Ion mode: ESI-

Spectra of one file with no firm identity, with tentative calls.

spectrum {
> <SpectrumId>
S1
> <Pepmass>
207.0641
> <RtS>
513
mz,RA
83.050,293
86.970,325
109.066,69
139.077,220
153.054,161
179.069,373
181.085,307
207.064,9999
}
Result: C9H12NaO4-; most likely C9H14O4 as [M+Na-2H]-. No structure assigned. Another ion of the same compound would help confirm this.
Peaks:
m/z 207.064 precursor
m/z 179.069 C8H12NaO3- (loss of CO)
m/z 153.054 C6H10NaO3- (loss of C3H2O)
m/z 139.077 C8H11O2- (loss of CHNaO2)
m/z 109.066 C7H9O- (loss of C2H3NaO3)
m/z 86.970 NaO4-
m/z 83.050 C5H7O-

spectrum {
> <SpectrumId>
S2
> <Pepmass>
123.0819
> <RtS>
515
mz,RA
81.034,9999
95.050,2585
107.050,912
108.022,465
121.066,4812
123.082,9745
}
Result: C8H11O-; most likely C8H12O as [M-H]-. No structure assigned.
Peaks:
m/z 123.082 precursor
m/z 107.050 C7H7O- (loss of CH4)
m/z 95.050 C6H7O- (loss of C2H4)
m/z 81.034 C5H5O- (loss of C3H6)

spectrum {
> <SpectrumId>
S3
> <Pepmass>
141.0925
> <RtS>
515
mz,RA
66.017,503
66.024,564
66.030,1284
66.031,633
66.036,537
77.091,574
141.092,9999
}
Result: Ion formula probably C8H13O2-.

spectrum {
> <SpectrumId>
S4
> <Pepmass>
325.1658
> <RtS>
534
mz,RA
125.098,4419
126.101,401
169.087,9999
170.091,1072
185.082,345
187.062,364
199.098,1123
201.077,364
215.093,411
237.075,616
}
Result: The ion is C17H25O6-. This scan alone may not settle the call.
Peaks:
m/z 215.093 C10H15O5-
m/z 199.098 C10H15O4-
m/z 169.087 C9H13O3-
m/z 125.098 C8H13O-
Candidates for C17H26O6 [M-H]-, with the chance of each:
0.08 CC(=O)OC1C2OC(=O)C(C)C2CC(=O)C(C)CCCC1(C)O
0.06 CC(=O)OC1C2C(CC3(C)C(O)CCC(C)(O)C13)OC(=O)C2C
0.86 none of these

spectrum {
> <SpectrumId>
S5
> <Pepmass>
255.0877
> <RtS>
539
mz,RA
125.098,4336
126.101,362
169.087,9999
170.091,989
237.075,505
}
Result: Ion formula probably C12H15O6-.
Peaks:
m/z 169.087 C9H13O3- (loss of C3H2O3)
m/z 125.098 C8H13O-
Candidates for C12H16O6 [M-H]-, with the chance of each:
0.17 CC12CCC(C(=O)OCC(=O)O)(OC1=O)C2(C)C
0.83 none of these

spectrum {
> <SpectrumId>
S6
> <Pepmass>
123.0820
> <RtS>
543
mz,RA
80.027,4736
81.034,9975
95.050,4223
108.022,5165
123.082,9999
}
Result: C8H11O-; most likely C8H12O as [M-H]-. No structure assigned.
Peaks:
m/z 123.082 precursor
m/z 95.050 C6H7O- (loss of C2H4)
m/z 81.034 C5H5O- (loss of C3H6)
m/z 80.027 C5H4O-•

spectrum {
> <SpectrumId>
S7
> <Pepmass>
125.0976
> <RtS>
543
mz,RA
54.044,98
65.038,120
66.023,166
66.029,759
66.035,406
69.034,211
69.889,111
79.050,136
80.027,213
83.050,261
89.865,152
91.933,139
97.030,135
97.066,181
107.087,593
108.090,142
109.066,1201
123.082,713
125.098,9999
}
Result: The ion is C8H13O-.

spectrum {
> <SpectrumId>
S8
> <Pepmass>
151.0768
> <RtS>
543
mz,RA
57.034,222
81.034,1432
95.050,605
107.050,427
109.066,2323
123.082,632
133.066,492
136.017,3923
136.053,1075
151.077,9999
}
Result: C9H11O2-; most likely C9H12O2 as [M-H]-. No structure assigned.
Peaks:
m/z 151.077 precursor
m/z 136.053 C8H8O2-•
m/z 133.066 C9H9O- (loss of H2O)
m/z 123.082 C8H11O- (loss of CO)
m/z 109.066 C7H9O- (loss of C2H2O)
m/z 107.050 C7H7O- (loss of C2H4O)
m/z 95.050 C6H7O- (loss of C3H4O)
m/z 81.034 C5H5O- (loss of C4H6O)
m/z 57.034 C3H5O- (loss of C6H6O)
Candidates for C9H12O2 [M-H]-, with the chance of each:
0.15 1-(2-hydroxy-6-methylcyclohexa-1,5-dien-1-yl)ethanone, CC(=O)C1=C(O)CCC=C1C
0.04 2-(2-oxopropyl)cyclohex-2-en-1-one, CC(=O)CC1=CCCCC1=O
0.04 1-(5-hydroxycyclohexa-1,5-dien-1-yl)propan-2-one, CC(=O)CC1=CCCC(O)=C1
0.04 3-methyl-2-(2-oxopropyl)cyclopent-2-en-1-one, CC(=O)CC1=C(C)CCC1=O
0.73 none of these

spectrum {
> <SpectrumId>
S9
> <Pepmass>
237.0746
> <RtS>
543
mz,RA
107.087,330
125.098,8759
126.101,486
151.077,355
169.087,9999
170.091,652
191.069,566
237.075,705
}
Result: The ion is C10H12F3O3-. Another ion of the same compound would help confirm this. Much of the strong signal is not assigned to this ion.

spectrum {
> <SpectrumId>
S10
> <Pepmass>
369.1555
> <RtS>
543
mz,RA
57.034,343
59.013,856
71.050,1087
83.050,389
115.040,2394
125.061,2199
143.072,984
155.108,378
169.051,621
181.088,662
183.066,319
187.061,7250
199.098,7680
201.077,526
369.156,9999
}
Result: C18H25O8-; most likely C18H26O8 as [M-H]-. No structure assigned.
Peaks:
m/z 369.156 precursor
m/z 201.077 C9H13O5-
m/z 199.098 C10H15O4-
m/z 187.061 C8H11O5-
m/z 183.066 C9H11O4-
m/z 181.088 C10H13O3-
m/z 169.051 C8H9O4-
m/z 155.108 C9H15O2-
m/z 143.072 C7H11O3-
m/z 115.040 C5H7O3-
m/z 83.050 C5H7O-
m/z 71.050 C4H7O-
m/z 59.013 C2H3O2-
m/z 57.034 C3H5O-

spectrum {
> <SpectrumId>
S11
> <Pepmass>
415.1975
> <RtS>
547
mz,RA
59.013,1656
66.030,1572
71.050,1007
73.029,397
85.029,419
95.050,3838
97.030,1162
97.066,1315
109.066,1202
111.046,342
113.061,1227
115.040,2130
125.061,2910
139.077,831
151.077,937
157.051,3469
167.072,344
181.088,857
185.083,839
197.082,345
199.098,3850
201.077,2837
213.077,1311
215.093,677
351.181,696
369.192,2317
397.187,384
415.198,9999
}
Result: Ion formula probably C20H31O9-.
Peaks:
m/z 415.198 precursor
m/z 397.187 C20H29O8- (loss of H2O)
m/z 369.192 C19H29O7- (loss of CH2O2)
m/z 351.181 C19H27O6- (loss of CH2O2 + H2O)
m/z 215.093 C10H15O5-
m/z 213.077 C10H13O5-
m/z 201.077 C9H13O5-
m/z 199.098 C10H15O4-
m/z 197.082 C10H13O4-
m/z 185.083 C9H13O4-
m/z 181.088 C10H13O3-
m/z 157.051 C7H9O4-
m/z 151.077 C9H11O2-
m/z 139.077 C8H11O2-
m/z 115.040 C5H7O3-
m/z 113.061 C6H9O2-
m/z 111.046 C6H7O2-
m/z 109.066 C7H9O-
m/z 97.066 C6H9O-
m/z 97.030 C5H5O2-
m/z 95.050 C6H7O-
m/z 85.029 C4H5O2-
m/z 73.029 C3H5O2-
m/z 71.050 C4H7O-
m/z 59.013 C2H3O2-

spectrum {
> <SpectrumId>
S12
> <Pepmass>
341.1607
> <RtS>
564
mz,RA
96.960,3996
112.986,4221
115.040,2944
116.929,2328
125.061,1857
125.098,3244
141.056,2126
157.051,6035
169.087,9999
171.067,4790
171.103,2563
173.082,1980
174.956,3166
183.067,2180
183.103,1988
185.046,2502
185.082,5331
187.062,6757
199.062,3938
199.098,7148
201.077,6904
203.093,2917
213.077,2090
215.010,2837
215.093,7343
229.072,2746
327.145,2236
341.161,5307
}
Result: Ion formula probably C17H25O7-.
Peaks:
m/z 341.161 precursor
m/z 327.145 C16H23O7- (loss of CH2)
m/z 229.072 C10H13O6-
m/z 215.093 C10H15O5-
m/z 213.077 C10H13O5-
m/z 203.093 C9H15O5-
m/z 201.077 C9H13O5-
m/z 199.098 C10H15O4-
m/z 199.062 C9H11O5-
m/z 187.062 C8H11O5-
m/z 185.082 C9H13O4-
m/z 185.046 C8H9O5-
m/z 183.103 C10H15O3-
m/z 183.067 C9H11O4-
m/z 173.082 C8H13O4-
m/z 171.103 C9H15O3-
m/z 171.067 C8H11O4-
m/z 169.087 C9H13O3-
m/z 157.051 C7H9O4-
m/z 141.056 C7H9O3-
m/z 125.098 C8H13O-
m/z 115.040 C5H7O3-

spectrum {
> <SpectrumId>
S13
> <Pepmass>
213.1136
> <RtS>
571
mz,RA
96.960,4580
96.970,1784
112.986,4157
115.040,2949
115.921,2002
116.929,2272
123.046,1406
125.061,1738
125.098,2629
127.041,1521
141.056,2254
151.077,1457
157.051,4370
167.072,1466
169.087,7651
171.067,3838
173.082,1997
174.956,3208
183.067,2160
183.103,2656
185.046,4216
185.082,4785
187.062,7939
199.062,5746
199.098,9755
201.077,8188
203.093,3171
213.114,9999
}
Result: Ion formula probably C11H17O4-.
Peaks:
m/z 213.114 precursor
m/z 199.098 C10H15O4- (loss of CH2)
m/z 185.082 C9H13O4- (loss of C2H4)
m/z 183.103 C10H15O3- (loss of CH2O)
m/z 183.067 C9H11O4- (loss of C2H6)
m/z 173.082 C8H13O4- (loss of C3H4)
m/z 171.067 C8H11O4- (loss of C3H6)
m/z 169.087 C9H13O3- (loss of C2H4O)
m/z 167.072 C9H11O3- (loss of C2H6O)
m/z 157.051 C7H9O4- (loss of C4H8)
m/z 151.077 C9H11O2- (loss of C2H6O2)
m/z 141.056 C7H9O3- (loss of C4H8O)
m/z 127.041 C6H7O3- (loss of C5H10O)
m/z 125.098 C8H13O- (loss of C3H4O3)
m/z 123.046 C7H7O2- (loss of C4H10O2)
m/z 115.040 C5H7O3- (loss of C6H10O)

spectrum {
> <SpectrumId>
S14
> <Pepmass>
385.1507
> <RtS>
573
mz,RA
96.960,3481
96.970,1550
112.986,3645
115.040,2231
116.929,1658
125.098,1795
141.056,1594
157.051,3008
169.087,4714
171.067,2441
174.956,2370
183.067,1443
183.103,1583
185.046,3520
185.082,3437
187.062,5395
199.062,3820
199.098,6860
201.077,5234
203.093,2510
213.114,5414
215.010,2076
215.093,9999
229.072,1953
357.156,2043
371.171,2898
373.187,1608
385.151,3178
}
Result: Ion formula probably C18H25O9-.
Peaks:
m/z 385.151 precursor
m/z 357.156 C17H25O8- (loss of CO)
m/z 229.072 C10H13O6-
m/z 215.093 C10H15O5-
m/z 213.114 C11H17O4-
m/z 203.093 C9H15O5-
m/z 201.077 C9H13O5-
m/z 199.098 C10H15O4-
m/z 199.062 C9H11O5-
m/z 187.062 C8H11O5-
m/z 185.082 C9H13O4-
m/z 185.046 C8H9O5-
m/z 183.103 C10H15O3-
m/z 183.067 C9H11O4-
m/z 171.067 C8H11O4-
m/z 169.087 C9H13O3-
m/z 157.051 C7H9O4-
m/z 141.056 C7H9O3-
m/z 125.098 C8H13O-
m/z 115.040 C5H7O3-

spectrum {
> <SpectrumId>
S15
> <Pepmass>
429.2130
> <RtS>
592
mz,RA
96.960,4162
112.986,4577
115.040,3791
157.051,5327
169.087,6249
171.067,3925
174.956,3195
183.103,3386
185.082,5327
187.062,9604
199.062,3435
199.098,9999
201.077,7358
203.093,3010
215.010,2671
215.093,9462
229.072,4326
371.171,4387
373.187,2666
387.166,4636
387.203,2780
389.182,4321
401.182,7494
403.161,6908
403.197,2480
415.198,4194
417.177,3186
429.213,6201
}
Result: Ion formula probably C21H33O9-.
Peaks:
m/z 429.213 precursor
m/z 415.198 C20H31O9- (loss of CH2)
m/z 403.197 C19H31O9- (loss of C2H2)
m/z 401.182 C19H29O9- (loss of C2H4)
m/z 389.182 C18H29O9- (loss of C3H4)
m/z 387.203 C19H31O8- (loss of C2H2O)
m/z 387.166 C18H27O9- (loss of C3H6)
m/z 373.187 C18H29O8- (loss of C3H4O)
m/z 371.171 C18H27O8- (loss of C3H6O)
m/z 229.072 C10H13O6-
m/z 215.093 C10H15O5-
m/z 203.093 C9H15O5-
m/z 201.077 C9H13O5-
m/z 199.098 C10H15O4-
m/z 199.062 C9H11O5-
m/z 187.062 C8H11O5-
m/z 185.082 C9H13O4-
m/z 183.103 C10H15O3-
m/z 171.067 C8H11O4-
m/z 169.087 C9H13O3-
m/z 157.051 C7H9O4-
m/z 115.040 C5H7O3-

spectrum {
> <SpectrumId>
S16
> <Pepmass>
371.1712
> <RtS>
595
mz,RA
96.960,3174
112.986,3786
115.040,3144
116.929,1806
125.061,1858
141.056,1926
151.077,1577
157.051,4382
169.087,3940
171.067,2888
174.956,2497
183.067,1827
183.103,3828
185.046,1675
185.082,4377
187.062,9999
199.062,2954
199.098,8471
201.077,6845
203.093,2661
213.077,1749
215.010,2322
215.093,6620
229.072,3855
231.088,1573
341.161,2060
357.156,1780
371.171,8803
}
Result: Ion formula probably C18H27O8-.
Peaks:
m/z 371.171 precursor
m/z 357.156 C17H25O8- (loss of CH2)
m/z 341.161 C17H25O7- (loss of CH2O)
m/z 231.088 C10H15O6-
m/z 229.072 C10H13O6-
m/z 215.093 C10H15O5-
m/z 213.077 C10H13O5-
m/z 203.093 C9H15O5-
m/z 201.077 C9H13O5-
m/z 199.098 C10H15O4-
m/z 199.062 C9H11O5-
m/z 187.062 C8H11O5-
m/z 185.082 C9H13O4-
m/z 185.046 C8H9O5-
m/z 183.103 C10H15O3-
m/z 183.067 C9H11O4-
m/z 171.067 C8H11O4-
m/z 169.087 C9H13O3-
m/z 157.051 C7H9O4-
m/z 151.077 C9H11O2-
m/z 141.056 C7H9O3-
m/z 115.040 C5H7O3-
Candidates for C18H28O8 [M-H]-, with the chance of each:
0.10 CCCCCC(C(=O)OC=CCC(C(=O)O)C(C)C(=O)O)C(C)C(=O)O
0.90 none of these

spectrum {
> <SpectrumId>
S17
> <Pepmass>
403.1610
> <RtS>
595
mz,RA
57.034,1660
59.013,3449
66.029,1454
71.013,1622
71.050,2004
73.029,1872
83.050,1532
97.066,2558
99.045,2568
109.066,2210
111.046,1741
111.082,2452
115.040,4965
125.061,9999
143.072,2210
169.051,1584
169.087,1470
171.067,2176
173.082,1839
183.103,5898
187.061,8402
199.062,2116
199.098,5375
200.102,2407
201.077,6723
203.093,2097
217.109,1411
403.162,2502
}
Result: Ion formula probably C18H27O10-.
Peaks:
m/z 403.162 precursor
m/z 217.109 C10H17O5-
m/z 203.093 C9H15O5-
m/z 201.077 C9H13O5-
m/z 199.098 C10H15O4-
m/z 199.062 C9H11O5-
m/z 187.061 C8H11O5-
m/z 183.103 C10H15O3-
m/z 173.082 C8H13O4-
m/z 171.067 C8H11O4-
m/z 169.087 C9H13O3-
m/z 169.051 C8H9O4-
m/z 143.072 C7H11O3-
m/z 115.040 C5H7O3-
m/z 111.082 C7H11O-
m/z 111.046 C6H7O2-
m/z 109.066 C7H9O-
m/z 99.045 C5H7O2-
m/z 97.066 C6H9O-
m/z 83.050 C5H7O-
m/z 73.029 C3H5O2-
m/z 71.050 C4H7O-
m/z 71.013 C3H3O2-
m/z 59.013 C2H3O2-
m/z 57.034 C3H5O-

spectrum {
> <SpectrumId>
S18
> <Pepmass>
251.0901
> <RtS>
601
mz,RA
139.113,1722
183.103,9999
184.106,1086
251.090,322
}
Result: Ion formula probably C11H16NaO5-. Another ion of the same compound would help confirm this.
Peaks:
m/z 251.090 precursor
m/z 183.103 C10H15O3- (loss of CHNaO2)
m/z 139.113 C9H15O-

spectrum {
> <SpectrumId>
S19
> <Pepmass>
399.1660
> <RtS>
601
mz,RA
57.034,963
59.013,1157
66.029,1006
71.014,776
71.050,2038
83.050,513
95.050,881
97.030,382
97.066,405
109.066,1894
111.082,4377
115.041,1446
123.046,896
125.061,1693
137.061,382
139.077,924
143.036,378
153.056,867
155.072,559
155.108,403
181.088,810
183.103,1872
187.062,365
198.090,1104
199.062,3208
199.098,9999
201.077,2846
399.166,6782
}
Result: Ion formula probably C19H27O9-.
Peaks:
m/z 399.166 precursor
m/z 201.077 C9H13O5-
m/z 199.098 C10H15O4-
m/z 199.062 C9H11O5-
m/z 198.090 C10H14O4-•
m/z 183.103 C10H15O3-
m/z 181.088 C10H13O3-
m/z 155.108 C9H15O2-
m/z 155.072 C8H11O3-
m/z 153.056 C8H9O3-
m/z 139.077 C8H11O2-
m/z 123.046 C7H7O2-
m/z 115.041 C5H7O3-
m/z 111.082 C7H11O-
m/z 109.066 C7H9O-
m/z 97.066 C6H9O-
m/z 95.050 C6H7O-
m/z 83.050 C5H7O-
m/z 71.050 C4H7O-
m/z 71.014 C3H3O2-
m/z 59.013 C2H3O2-
m/z 57.034 C3H5O-
